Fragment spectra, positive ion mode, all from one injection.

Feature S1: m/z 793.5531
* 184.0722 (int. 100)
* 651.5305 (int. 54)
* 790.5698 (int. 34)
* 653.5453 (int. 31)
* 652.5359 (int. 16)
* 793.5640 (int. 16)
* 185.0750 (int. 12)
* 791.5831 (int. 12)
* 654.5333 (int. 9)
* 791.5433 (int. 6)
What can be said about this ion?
Tentative composition C45H79NO8P+. The selected precursor is its M+1 isotope peak. Observed at 11.0 min.

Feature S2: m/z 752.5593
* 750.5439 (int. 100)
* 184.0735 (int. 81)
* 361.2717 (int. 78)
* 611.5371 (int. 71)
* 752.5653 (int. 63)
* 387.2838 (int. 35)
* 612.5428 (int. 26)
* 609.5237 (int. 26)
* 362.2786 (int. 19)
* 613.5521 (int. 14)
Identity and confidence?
Precursor loses C2H8NO4P to 611.5371. Observed at 9.4 min.

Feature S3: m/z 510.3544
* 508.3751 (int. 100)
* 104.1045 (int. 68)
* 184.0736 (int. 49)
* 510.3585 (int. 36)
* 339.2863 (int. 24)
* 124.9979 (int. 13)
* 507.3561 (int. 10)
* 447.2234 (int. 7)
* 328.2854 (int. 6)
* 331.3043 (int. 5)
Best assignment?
C25H53NO7P+; most likely C25H52NO7P as [M+H]+. No structure assigned. Much of the strong signal is not assigned to this ion. Observed at 8.0 min.

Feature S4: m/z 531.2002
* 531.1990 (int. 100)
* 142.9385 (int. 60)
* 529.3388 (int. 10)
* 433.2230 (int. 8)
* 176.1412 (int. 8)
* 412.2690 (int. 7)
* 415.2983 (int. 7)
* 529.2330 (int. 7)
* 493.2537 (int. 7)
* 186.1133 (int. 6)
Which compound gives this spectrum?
Precursor loses H3PO4 to 433.2230. Observed at 4.7 min.

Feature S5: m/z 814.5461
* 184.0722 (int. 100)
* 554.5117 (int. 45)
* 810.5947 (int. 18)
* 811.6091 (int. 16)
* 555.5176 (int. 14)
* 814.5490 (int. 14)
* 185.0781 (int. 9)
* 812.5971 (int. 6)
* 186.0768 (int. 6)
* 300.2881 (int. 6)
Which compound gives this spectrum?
Likely the lipid PI-Cer 34:0;O4 (C40H80NO13P, [M+H]+). Observed at 9.3 min.
Fragment ions: m/z 814.5490 C40H81NO13P+ (precursor); m/z 554.5117 C34H68NO4+; m/z 300.2881 C18H38NO2+; m/z 184.0722 C5H15NO4P+

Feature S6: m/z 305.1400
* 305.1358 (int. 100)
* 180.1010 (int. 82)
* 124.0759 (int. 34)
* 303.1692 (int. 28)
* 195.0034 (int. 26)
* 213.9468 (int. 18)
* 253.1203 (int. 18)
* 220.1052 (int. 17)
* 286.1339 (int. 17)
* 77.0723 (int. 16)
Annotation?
No annotation. Observed at 3.3 min.

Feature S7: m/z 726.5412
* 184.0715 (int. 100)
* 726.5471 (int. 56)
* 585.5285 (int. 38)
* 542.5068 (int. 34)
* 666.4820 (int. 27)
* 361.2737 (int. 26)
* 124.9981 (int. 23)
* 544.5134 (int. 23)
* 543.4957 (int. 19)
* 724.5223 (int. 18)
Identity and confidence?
Tentative composition C41H77NO7P+. Likely class: Glycerophospholipids. Observed at 9.1 min.
Fragment ions: m/z 726.5471 C41H77NO7P+ (precursor); m/z 666.4820 C38H69NO6P+ (loss of C3H8O); m/z 585.5285 C39H69O3+; m/z 361.2737 C23H37O3+; m/z 184.0715 C9H12O4+•

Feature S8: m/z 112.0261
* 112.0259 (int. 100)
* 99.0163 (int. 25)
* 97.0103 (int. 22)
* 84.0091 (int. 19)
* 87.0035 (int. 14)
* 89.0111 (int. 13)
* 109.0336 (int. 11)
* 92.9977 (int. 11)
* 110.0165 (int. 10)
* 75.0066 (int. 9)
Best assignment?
By mass alone: 84.0091 C3H2NO2+. Observed at 6.6 min.

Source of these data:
Organism or sample type: Mus musculus
Mass spectrometer: maXis
Sample: genotype: Iga knockout; method: reverse phase C18, ESI positive, maXis Impact HD; time: 11 months; health: NASH, HCC, no IgA; material: feces; strain: C57Bl/6; extract: ethanol-water (9:1); treatment: high-fat diet; antibiotics: none
Data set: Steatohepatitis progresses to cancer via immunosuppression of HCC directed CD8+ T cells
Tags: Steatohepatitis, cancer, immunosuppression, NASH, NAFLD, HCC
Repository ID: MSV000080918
